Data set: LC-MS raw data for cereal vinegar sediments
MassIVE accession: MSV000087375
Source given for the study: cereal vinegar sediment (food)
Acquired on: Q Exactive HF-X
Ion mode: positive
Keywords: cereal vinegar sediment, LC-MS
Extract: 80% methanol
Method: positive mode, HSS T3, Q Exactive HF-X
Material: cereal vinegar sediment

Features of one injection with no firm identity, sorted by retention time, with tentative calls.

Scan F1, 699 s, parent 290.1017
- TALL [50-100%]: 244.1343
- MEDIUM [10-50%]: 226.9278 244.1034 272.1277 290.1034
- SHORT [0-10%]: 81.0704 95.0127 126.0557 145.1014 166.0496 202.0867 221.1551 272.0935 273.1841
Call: Best ion formula, uncertain: C15H16NO5+. This spectrum alone may not be enough to confirm it. Much of the strong signal is not assigned to this ion.

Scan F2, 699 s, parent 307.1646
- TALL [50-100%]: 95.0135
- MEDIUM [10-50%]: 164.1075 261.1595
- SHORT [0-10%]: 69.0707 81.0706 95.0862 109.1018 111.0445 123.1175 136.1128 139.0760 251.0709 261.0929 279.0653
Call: Best ion formula, uncertain: C16H23N2O4+. Another ion of the same compound would help confirm this.
Fragment ions: 164.1075 C10H14NO+; 139.0760 C8H11O2+; 136.1128 C9H14N+; 123.1175 C9H15+; 111.0445 C6H7O2+; 109.1018 C8H13+; 95.0862 C7H11+; 95.0135 C5H3O2+; 81.0706 C6H9+; 69.0707 C5H9+

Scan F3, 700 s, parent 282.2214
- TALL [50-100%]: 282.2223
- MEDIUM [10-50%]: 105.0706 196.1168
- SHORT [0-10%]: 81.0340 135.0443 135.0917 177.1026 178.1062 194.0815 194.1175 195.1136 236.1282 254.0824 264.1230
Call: Small ions: 105.0706 C8H9+, 81.0340 C5H5O+.

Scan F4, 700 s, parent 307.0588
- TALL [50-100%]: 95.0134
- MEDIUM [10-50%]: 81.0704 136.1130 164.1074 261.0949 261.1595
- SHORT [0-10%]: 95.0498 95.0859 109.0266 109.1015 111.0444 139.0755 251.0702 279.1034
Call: Best ion formula, uncertain: C16H12NaO5+. Another ion of the same compound would help confirm this.
Fragment ions: 111.0444 C6H7O2+; 109.0266 C4H6NaO2+; 95.0498 C6H7O+; 95.0134 C5H3O2+

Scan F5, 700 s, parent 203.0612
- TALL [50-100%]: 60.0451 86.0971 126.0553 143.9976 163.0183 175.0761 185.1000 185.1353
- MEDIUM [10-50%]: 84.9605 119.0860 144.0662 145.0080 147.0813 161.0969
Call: Small ions: 144.0662 C6H10NO3+, 126.0553 C6H8NO2+, 60.0451 C2H6NO+.

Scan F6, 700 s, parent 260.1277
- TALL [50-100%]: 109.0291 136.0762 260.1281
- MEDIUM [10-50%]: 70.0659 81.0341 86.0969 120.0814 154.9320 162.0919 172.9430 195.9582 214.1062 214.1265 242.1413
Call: Best ion formula, uncertain: C15H18NO3+. Possibly formed in the source.
Fragment ions: 260.1281 C15H18NO3+ precursor; 162.0919 C10H12NO+ (loss of C5H6O2); 136.0762 C8H10NO+; 120.0814 C8H10N+; 109.0291 C6H5O2+; 86.0969 C5H12N+; 81.0341 C5H5O+; 70.0659 C4H8N+

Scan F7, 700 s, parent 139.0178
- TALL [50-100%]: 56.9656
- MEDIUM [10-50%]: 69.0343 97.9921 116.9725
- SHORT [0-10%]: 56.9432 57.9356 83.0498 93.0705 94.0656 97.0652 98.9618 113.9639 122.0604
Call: Likely inorganic or metal-containing ion.

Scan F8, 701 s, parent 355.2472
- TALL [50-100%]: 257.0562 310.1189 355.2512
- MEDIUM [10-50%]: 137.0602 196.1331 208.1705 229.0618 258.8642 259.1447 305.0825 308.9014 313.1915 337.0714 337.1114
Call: Unassigned.

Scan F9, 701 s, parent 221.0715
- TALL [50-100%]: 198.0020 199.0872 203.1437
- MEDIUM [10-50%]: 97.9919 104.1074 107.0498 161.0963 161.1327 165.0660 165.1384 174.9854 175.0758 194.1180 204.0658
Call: Small ions: 107.0498 C7H7O+.

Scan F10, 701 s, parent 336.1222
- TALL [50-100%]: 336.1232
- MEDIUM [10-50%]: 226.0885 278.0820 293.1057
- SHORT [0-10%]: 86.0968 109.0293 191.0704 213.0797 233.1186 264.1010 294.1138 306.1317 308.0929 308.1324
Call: Best ion formula, uncertain: C20H18NO4+. This scan alone may not settle the call.
Fragment ions: 336.1232 C20H18NO4+ precursor; 308.0929 C18H14NO4+ (loss of C2H4); 294.1138 C18H16NO3+ (loss of C2H2O); 293.1057 C18H15NO3+•; 278.0820 C17H12NO3+ (loss of C3H6O); 213.0797 C13H11NO2+•; 191.0704 C11H11O3+; 109.0293 C6H5O2+

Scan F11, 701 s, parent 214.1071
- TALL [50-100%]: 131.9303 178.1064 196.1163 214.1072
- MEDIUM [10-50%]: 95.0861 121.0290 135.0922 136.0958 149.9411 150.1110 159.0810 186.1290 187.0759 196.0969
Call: Best ion formula, uncertain: C10H16NO4+. This scan alone may not settle the call.

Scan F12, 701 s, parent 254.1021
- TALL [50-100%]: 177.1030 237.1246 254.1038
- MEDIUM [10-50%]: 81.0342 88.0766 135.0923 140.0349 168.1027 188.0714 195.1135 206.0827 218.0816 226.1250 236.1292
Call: Best ion formula, uncertain: C12H16NO5+. Another ion of the same compound would help confirm this.

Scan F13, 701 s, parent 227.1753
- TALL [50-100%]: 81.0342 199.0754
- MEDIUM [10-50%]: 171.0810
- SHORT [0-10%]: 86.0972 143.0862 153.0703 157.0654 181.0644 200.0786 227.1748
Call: Likely formula C12H22N2O2 ([M+H]+, ion C12H23N2O2+).

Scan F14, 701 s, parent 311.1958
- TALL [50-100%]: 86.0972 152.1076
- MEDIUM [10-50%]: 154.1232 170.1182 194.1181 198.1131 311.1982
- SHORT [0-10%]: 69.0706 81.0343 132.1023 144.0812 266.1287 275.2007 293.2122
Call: Small ions: 170.1182 C9H16NO2+, 154.1232 C9H16NO+, 152.1076 C9H14NO+, 132.1023 C6H14NO2+, 86.0972 C5H12N+, 81.0343 C5H5O+, 69.0706 C5H9+. Often a marker: 86.0972 (leucine or isoleucine immonium); isomers are possible. Tentative formulas, best first: C16H27N2O4+ 0.30.

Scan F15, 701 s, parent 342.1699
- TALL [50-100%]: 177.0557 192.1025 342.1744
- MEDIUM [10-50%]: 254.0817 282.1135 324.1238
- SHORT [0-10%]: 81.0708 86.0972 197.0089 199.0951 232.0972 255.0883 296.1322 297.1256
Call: Tentative formulas, best first: C20H24NO4+ 0.95. Under C20H24NO4+: fragments: 282.1135 C17H16NO3+, 254.0817 C15H12NO3+, 232.0972 C13H14NO3+, 192.1025 C11H14NO2+, 177.0557 C10H9O3+, 86.0972 C5H12N+, 81.0708 C6H9+.

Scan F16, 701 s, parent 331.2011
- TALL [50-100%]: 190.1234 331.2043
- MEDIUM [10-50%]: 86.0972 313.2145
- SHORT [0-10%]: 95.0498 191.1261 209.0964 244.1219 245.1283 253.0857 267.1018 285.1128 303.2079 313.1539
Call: Small ions: 86.0972 C5H12N+. Often a marker: 86.0972 (leucine or isoleucine immonium); isomers are possible. Tentative formulas, best first: C19H27N2O3+ 0.35.

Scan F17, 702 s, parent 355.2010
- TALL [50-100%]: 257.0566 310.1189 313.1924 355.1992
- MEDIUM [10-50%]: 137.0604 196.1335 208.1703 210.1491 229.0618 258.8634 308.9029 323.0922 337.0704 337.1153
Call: Precursor loses C2H2O to 313.1924.

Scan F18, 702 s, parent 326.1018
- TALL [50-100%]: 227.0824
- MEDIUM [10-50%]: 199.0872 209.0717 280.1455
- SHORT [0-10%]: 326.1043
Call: Best ion formula, uncertain: C18H16NO5+. Another ion of the same compound would help confirm this. Much of the strong signal is not assigned to this ion.

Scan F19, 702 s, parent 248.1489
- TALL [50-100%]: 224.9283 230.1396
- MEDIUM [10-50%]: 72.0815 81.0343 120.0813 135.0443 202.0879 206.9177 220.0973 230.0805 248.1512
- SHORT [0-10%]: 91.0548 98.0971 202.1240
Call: Precursor loses H2O to 230.1396. Small ions: 120.0813 C8H10N+, 98.0971 C6H12N+, 91.0548 C7H7+, 72.0815 C4H10N+.

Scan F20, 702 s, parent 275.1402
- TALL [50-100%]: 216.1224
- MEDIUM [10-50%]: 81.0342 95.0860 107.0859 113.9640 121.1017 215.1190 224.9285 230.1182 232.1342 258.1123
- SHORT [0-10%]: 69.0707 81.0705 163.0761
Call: Best ion formula, uncertain: C15H19N2O3+. This scan alone may not settle the call. Much of the strong signal is not assigned to this ion.

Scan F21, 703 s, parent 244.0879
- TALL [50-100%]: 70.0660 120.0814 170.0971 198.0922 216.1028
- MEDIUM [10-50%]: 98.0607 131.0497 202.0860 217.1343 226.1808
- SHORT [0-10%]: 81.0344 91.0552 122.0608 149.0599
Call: Small ions: 170.0971 C12H12N+, 91.0552 C7H7+.

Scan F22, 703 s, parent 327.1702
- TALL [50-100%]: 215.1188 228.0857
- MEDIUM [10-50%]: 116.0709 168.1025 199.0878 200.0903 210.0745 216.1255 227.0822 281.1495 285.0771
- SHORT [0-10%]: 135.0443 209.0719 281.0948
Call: Small ions: 116.0709 C5H10NO2+.

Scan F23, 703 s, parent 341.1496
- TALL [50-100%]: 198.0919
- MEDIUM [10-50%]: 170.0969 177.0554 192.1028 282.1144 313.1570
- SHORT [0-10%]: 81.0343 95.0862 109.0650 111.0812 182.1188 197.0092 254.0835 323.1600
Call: Precursor loses CO to 313.1570. Tentative formulas, best first: C19H21N2O4+ 0.69. The first would be C19H20N2O4 as [M+H]+. Under C19H21N2O4+: fragment formulas: 313.1570 C18H21N2O3+, 282.1144 C17H16NO3+, 198.0919 C13H12NO+, 192.1028 C11H14NO2+, 182.1188 C10H16NO2+, 177.0554 C10H9O3+, 170.0969 C12H12N+, 111.0812 C7H11O+, 109.0650 C7H9O+, 95.0862 C7H11+, 81.0343 C5H5O+.

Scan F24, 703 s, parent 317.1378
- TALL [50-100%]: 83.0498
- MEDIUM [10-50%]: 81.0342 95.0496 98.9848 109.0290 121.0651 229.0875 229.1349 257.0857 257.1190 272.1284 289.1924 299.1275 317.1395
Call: Best ion formula, uncertain: C18H21O5+.
Fragment ions: 317.1395 C18H21O5+ precursor; 257.1190 C16H17O3+ (loss of C2H4O2); 229.0875 C14H13O3+ (loss of C4H8O2); 121.0651 C8H9O+; 109.0290 C6H5O2+; 95.0496 C6H7O+; 83.0498 C5H7O+; 81.0342 C5H5O+

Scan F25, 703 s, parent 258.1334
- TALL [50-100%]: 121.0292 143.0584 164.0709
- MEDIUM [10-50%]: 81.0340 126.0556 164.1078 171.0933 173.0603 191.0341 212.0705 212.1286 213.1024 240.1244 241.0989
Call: Best ion formula, uncertain: C12H20NO5+.
Fragment ions: 240.1244 C12H18NO4+ (loss of H2O); 212.1286 C11H18NO3+ (loss of CH2O2); 173.0603 C11H9O2+ (loss of CH11NO3); 164.1078 C10H14NO+ (loss of C2H6O4); 164.0709 C9H10NO2+ (loss of C3H10O3); 126.0556 C6H8NO2+; 121.0292 C7H5O2+; 81.0340 C5H5O+

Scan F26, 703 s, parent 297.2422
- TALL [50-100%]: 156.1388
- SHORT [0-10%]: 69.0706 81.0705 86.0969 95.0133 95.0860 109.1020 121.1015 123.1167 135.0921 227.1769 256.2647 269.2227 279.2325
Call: Best ion formula, uncertain: C18H33O3+.

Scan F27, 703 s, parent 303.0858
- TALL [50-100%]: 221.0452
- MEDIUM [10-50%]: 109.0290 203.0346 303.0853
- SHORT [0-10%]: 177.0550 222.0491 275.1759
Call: Likely formula C16H14O6 ([M+H]+, ion C16H15O6+).
Fragment ions: 303.0853 C16H15O6+ precursor; 221.0452 C11H9O5+ (loss of C5H6O); 203.0346 C11H7O4+; 177.0550 C10H9O3+; 109.0290 C6H5O2+

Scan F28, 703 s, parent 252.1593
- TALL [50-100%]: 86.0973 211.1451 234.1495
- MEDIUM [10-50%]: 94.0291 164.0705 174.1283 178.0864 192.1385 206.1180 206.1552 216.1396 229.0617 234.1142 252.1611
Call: Likely formula C14H21NO3 ([M+H]+, ion C14H22NO3+).
Fragment ions: 252.1611 C14H22NO3+ precursor; 234.1495 C14H20NO2+ (loss of H2O); 216.1396 C14H18NO+ (loss of 2 H2O); 206.1552 C13H20NO+ (loss of CH2O2); 206.1180 C12H16NO2+ (loss of C2H6O); 192.1385 C12H18NO+ (loss of C2H4O2); 178.0864 C10H12NO2+ (loss of C4H10O); 174.1283 C12H16N+ (loss of C2H6O3); 164.0705 C9H10NO2+ (loss of C5H12O); 94.0291 C5H4NO+; 86.0973 C5H12N+

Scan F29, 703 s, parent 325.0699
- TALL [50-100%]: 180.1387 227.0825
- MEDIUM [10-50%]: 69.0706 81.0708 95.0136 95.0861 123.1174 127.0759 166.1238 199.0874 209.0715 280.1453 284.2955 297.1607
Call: Small ions: 127.0759 C7H11O2+, 123.1174 C9H15+, 95.0861 C7H11+, 95.0136 C5H3O2+, 81.0708 C6H9+, 69.0706 C5H9+.
